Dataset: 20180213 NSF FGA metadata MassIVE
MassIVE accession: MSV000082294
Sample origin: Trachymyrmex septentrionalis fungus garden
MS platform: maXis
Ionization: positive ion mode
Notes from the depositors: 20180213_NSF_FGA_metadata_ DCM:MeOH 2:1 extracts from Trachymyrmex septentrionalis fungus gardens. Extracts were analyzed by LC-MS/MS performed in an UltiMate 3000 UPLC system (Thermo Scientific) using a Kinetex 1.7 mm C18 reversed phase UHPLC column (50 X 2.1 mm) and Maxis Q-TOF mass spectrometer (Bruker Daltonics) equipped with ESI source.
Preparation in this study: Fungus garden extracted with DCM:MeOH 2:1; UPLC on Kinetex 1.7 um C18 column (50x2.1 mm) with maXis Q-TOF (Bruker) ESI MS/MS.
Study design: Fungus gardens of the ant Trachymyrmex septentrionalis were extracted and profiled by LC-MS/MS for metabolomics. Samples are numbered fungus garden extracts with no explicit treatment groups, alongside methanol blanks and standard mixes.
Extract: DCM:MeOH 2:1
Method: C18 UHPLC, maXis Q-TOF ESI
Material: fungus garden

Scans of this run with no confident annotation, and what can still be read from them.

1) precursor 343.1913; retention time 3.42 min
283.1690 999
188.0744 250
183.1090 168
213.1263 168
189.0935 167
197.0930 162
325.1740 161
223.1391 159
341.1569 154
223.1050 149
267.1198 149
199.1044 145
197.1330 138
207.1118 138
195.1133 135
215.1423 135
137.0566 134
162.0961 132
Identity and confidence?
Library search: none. Formula: undetermined. Neutral losses: C2H4O2 to 283.1690, C6H10O4 to 197.1330.

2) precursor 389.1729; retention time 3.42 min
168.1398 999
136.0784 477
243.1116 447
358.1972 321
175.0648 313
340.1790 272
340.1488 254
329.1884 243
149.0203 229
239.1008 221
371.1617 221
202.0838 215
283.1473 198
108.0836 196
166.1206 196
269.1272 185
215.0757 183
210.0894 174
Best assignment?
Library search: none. Formula: undetermined. Neutral losses: H2O to 371.1617.

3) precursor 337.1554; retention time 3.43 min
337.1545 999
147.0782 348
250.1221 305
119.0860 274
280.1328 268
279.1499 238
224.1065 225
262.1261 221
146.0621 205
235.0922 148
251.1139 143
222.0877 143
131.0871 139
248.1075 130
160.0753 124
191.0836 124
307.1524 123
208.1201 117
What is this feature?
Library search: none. Formula: undetermined. Fragments with one fitting formula: 119.0860 C9H11+.
